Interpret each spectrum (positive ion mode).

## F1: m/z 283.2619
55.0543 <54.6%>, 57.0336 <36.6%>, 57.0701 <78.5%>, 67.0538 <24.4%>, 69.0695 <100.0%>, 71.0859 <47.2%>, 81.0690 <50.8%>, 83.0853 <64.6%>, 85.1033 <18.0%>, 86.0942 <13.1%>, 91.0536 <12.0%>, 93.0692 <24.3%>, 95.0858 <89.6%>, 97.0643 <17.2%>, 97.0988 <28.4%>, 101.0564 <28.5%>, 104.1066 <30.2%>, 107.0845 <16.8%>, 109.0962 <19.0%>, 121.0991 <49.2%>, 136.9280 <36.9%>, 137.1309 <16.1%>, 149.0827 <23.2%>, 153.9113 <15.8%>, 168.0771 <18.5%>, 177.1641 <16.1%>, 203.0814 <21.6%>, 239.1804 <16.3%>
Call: Ion C18H35O2+, likely [M+H]+ of C18H34O2; structure open.
Fragment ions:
55.0543 C4H7+
57.0336 C3H5O+
57.0701 C4H9+
67.0538 C5H7+
69.0695 C5H9+
71.0859 C5H11+
81.0690 C6H9+
83.0853 C6H11+
91.0536 C7H7+ (C11H28O2 lost)
93.0692 C7H9+ (C11H26O2 lost)
95.0858 C7H11+ (C11H24O2 lost)
97.0643 C6H9O+ (C12H26O lost)
107.0845 C8H11+ (C10H24O2 lost)

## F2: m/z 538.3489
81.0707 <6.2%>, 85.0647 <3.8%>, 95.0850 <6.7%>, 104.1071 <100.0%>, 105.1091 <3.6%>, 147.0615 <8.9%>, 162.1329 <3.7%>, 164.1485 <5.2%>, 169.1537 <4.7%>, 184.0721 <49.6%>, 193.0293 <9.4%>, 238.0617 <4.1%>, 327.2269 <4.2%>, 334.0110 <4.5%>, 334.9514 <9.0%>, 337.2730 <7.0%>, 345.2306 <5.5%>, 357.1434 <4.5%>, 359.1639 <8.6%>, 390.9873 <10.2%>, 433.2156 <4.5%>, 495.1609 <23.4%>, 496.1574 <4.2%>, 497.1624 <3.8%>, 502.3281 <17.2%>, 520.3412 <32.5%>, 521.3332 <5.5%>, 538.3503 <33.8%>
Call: Likely the lipid LPC 18:1;O (C26H52NO8P, [M+H]+).
Fragment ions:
81.0707 C6H9+
95.0850 C7H11+
104.1071 C5H14NO+
184.0721 C5H15NO4P+
238.0617 C11H13NO3P+
327.2269 C15H36O5P+
337.2730 C21H37O3+
502.3281 C26H49NO6P+ (2 H2O lost)
520.3412 C26H51NO7P+ (H2O lost)
538.3503 C26H53NO8P+ (precursor)

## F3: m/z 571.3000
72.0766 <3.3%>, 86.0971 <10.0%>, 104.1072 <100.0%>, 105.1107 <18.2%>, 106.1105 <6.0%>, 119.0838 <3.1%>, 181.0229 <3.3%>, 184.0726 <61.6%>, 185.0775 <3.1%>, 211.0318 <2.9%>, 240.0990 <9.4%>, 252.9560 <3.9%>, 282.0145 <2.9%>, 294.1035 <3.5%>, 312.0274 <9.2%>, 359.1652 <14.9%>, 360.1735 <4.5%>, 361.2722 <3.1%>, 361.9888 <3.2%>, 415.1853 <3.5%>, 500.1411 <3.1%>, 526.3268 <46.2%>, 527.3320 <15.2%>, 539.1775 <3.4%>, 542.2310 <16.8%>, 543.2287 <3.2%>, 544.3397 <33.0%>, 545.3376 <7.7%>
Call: Fragments with one fitting formula: 104.1072 C5H14NO+, 86.0971 C5H12N+.

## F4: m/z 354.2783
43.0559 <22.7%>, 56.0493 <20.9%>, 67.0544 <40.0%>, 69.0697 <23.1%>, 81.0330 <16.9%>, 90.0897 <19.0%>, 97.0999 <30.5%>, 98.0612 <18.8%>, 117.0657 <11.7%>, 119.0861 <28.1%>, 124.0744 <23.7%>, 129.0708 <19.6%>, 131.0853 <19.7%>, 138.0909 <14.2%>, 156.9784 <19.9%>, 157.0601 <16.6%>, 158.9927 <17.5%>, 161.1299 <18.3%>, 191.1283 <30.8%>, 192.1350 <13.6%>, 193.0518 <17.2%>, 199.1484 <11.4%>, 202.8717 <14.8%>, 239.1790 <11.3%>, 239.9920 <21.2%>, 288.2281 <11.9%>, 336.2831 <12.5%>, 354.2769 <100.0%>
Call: Fragments with one fitting formula: 131.0853 C10H11+, 129.0708 C10H9+, 119.0861 C9H11+, 97.0999 C7H13+, 69.0697 C5H9+, 67.0544 C5H7+, 56.0493 C3H6N+.

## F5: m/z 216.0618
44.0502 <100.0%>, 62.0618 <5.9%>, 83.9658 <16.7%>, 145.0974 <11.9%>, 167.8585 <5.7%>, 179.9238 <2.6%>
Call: Fragments with one fitting formula: 44.0502 C2H6N+. Tentative formulas, best first: C7H10N3O5+ (score 0.08, explains 42%).

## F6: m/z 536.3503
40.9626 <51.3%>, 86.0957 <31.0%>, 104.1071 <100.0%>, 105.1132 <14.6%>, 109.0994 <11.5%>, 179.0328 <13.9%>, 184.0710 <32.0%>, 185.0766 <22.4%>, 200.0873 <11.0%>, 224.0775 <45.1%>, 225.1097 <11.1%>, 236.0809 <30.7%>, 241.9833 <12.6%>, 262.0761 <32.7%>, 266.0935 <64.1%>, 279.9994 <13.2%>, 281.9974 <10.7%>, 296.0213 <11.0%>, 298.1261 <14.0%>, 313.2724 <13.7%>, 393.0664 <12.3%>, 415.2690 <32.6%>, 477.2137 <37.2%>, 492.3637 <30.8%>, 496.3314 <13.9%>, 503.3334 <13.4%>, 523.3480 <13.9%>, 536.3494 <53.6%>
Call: Fragments with one fitting formula: 104.1071 C5H14NO+, 86.0957 C5H12N+.

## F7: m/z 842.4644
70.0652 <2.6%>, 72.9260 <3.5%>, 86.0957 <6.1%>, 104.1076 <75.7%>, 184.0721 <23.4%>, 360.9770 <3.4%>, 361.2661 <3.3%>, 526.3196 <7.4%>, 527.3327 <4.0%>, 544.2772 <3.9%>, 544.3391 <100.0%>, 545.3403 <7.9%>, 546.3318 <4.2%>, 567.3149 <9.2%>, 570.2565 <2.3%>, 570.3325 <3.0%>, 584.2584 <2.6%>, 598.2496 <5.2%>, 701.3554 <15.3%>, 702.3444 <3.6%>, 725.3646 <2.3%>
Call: Fragments with one fitting formula: 104.1076 C5H14NO+, 86.0957 C5H12N+.

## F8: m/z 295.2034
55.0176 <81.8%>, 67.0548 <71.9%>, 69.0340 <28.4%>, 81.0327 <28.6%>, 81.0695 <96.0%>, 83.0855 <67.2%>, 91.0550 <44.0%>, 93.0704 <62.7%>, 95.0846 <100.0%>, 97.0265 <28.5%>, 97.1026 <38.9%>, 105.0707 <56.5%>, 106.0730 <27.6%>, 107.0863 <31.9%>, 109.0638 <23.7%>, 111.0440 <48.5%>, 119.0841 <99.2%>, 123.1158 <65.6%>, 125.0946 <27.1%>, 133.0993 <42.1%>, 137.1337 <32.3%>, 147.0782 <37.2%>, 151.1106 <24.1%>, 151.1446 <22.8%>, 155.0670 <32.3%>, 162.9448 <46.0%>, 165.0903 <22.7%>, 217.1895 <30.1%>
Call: Fragments with one fitting formula: 107.0863 C8H11+, 105.0707 C8H9+, 93.0704 C7H9+, 91.0550 C7H7+, 83.0855 C6H11+, 81.0695 C6H9+, 69.0340 C4H5O+, 67.0548 C5H7+, 55.0176 C3H3O+.

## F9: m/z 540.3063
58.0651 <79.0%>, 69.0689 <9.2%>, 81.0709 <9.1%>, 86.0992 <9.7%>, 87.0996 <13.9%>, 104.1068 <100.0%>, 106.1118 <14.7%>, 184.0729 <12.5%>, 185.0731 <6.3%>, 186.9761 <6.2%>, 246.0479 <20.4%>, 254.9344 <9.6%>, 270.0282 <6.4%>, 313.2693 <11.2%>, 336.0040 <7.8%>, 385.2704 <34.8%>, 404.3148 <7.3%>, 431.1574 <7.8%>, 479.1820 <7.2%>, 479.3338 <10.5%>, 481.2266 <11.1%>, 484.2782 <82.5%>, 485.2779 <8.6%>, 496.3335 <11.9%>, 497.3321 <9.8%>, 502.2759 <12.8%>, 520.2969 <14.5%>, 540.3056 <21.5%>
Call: Tentatively the lipid LPC 18:3 (C26H48NO7P, [M+Na]+).
Fragment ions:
58.0651 C3H8N+
69.0689 C5H9+
81.0709 C6H9+
104.1068 C5H14NO+
186.9761 C4H5NaO5P+
540.3056 C26H48NNaO7P+ (precursor)

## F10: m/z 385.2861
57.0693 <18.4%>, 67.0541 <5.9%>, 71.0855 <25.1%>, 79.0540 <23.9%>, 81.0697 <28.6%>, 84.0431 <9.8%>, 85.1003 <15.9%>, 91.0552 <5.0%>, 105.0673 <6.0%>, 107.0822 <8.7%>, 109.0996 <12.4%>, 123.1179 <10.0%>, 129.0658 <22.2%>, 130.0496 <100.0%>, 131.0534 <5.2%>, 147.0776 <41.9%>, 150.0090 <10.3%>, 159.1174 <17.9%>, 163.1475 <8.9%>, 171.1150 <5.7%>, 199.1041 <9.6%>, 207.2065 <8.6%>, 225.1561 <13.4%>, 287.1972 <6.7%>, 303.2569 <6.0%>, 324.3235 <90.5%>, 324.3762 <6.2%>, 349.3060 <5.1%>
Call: Fragments with one fitting formula: 163.1475 C12H19+, 159.1174 C12H15+, 130.0496 C5H8NO3+, 85.1003 C6H13+, 81.0697 C6H9+, 79.0540 C6H7+, 71.0855 C5H11+, 67.0541 C5H7+, 57.0693 C4H9+.

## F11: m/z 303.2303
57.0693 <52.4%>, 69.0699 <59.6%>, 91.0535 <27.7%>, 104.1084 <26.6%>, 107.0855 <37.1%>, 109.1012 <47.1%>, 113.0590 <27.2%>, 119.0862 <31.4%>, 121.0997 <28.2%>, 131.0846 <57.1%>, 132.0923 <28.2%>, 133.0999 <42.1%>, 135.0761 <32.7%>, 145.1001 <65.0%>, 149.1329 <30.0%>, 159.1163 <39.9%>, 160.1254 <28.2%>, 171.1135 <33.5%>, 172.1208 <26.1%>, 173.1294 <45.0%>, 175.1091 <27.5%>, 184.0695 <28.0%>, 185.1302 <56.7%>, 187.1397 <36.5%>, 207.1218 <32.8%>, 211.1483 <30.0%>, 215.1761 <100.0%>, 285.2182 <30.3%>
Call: Best ion formula, uncertain: C20H31O2+.

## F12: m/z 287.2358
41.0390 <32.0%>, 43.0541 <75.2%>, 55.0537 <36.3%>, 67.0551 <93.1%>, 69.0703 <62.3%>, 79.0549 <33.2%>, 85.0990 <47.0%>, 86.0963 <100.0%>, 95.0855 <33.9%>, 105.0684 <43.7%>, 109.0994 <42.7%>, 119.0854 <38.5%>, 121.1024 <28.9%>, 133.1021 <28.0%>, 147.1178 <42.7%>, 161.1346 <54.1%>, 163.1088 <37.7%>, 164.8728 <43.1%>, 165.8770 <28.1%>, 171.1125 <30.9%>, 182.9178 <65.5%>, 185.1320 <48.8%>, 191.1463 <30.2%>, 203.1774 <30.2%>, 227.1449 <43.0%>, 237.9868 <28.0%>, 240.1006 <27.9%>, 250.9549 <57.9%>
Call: Fragments with one fitting formula: 147.1178 C11H15+, 133.1021 C10H13+, 119.0854 C9H11+, 95.0855 C7H11+, 86.0963 C5H12N+, 79.0549 C6H7+, 69.0703 C5H9+, 67.0551 C5H7+, 55.0537 C4H7+, 43.0541 C3H7+, 41.0390 C3H5+.

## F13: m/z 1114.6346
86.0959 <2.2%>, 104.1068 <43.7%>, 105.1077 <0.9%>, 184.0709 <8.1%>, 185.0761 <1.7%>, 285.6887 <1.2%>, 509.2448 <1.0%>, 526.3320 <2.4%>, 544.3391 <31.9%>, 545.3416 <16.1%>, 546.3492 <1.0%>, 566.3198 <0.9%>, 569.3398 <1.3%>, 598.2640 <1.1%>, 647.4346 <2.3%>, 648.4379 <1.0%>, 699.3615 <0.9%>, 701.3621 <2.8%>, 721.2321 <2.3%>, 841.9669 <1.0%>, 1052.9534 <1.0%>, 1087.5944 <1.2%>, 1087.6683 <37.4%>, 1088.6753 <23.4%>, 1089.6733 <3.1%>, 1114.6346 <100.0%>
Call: Fragments with one fitting formula: 104.1068 C5H14NO+, 86.0959 C5H12N+.

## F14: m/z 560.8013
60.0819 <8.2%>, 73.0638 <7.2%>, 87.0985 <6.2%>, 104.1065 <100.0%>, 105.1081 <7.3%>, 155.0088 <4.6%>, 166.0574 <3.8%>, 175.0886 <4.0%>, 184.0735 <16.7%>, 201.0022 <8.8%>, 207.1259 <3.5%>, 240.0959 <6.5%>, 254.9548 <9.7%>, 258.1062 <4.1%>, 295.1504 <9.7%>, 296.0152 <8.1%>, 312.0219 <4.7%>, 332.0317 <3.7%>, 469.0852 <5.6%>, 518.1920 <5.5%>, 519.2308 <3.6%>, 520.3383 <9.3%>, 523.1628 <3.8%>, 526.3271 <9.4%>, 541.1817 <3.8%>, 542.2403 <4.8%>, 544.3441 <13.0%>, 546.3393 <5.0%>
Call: Fragments with one fitting formula: 104.1065 C5H14NO+, 60.0819 C3H10N+.

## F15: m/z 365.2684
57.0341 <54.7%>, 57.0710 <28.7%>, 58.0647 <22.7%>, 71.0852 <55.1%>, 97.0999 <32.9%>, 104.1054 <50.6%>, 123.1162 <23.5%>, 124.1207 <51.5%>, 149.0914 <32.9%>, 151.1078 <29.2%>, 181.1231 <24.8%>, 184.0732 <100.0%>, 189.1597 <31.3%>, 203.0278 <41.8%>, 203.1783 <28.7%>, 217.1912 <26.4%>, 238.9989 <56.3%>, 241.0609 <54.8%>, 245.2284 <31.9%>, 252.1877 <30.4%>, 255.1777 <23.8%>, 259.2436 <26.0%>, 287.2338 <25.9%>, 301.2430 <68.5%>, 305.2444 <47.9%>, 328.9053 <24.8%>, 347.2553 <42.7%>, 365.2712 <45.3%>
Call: Neutral losses: H2O to 347.2553. Fragments with one fitting formula: 149.0914 C5H13N2O3+, 123.1162 C9H15+, 97.0999 C7H13+, 71.0852 C5H11+, 58.0647 C3H8N+, 57.0710 C4H9+, 57.0341 C3H5O+.

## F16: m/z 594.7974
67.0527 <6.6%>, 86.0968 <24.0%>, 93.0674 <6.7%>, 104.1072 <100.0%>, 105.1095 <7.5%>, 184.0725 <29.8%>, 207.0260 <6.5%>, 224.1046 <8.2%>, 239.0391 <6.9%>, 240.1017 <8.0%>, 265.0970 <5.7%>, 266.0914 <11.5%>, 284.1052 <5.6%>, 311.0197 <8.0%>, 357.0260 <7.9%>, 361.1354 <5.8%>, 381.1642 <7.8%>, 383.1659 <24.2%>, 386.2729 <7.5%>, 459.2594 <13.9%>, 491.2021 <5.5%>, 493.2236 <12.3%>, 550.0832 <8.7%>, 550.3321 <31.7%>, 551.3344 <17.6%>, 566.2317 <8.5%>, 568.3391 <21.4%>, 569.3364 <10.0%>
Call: Fragments with one fitting formula: 104.1072 C5H14NO+, 86.0968 C5H12N+.

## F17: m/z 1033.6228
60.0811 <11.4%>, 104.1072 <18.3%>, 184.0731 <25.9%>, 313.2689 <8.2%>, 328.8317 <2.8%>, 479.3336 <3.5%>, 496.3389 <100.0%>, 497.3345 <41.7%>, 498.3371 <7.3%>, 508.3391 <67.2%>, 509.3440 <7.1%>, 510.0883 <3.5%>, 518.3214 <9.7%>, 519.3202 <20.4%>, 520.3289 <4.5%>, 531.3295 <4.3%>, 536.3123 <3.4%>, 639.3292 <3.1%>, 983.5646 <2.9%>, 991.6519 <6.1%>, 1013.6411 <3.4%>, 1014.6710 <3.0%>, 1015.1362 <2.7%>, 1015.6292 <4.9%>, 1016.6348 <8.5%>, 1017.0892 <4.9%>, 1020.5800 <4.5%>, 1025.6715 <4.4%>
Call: Fragments with one fitting formula: 104.1072 C5H14NO+, 60.0811 C3H10N+.

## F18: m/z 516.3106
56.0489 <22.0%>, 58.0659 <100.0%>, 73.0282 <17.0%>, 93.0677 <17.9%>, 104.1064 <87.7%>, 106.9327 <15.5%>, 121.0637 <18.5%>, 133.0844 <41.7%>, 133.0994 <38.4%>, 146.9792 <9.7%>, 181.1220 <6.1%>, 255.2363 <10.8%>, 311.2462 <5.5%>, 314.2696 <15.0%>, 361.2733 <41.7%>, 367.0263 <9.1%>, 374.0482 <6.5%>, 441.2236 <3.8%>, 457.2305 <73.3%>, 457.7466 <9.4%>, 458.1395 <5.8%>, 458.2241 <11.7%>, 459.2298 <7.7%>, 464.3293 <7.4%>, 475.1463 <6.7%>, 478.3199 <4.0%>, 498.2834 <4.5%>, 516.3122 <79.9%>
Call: Fragments with one fitting formula: 104.1064 C5H14NO+, 73.0282 C3H5O2+, 58.0659 C3H8N+, 56.0489 C3H6N+.

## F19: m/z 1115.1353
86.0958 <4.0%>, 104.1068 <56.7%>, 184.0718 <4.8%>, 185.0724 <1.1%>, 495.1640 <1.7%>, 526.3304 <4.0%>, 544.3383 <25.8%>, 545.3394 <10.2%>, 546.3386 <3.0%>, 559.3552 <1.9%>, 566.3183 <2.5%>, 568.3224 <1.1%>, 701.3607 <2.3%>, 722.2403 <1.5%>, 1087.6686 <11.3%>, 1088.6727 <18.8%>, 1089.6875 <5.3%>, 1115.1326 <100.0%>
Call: Fragments with one fitting formula: 104.1068 C5H14NO+, 86.0958 C5H12N+.

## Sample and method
Sample origin: Homo sapiens
MS platform: 6545 Q-TOF LC/MS
Study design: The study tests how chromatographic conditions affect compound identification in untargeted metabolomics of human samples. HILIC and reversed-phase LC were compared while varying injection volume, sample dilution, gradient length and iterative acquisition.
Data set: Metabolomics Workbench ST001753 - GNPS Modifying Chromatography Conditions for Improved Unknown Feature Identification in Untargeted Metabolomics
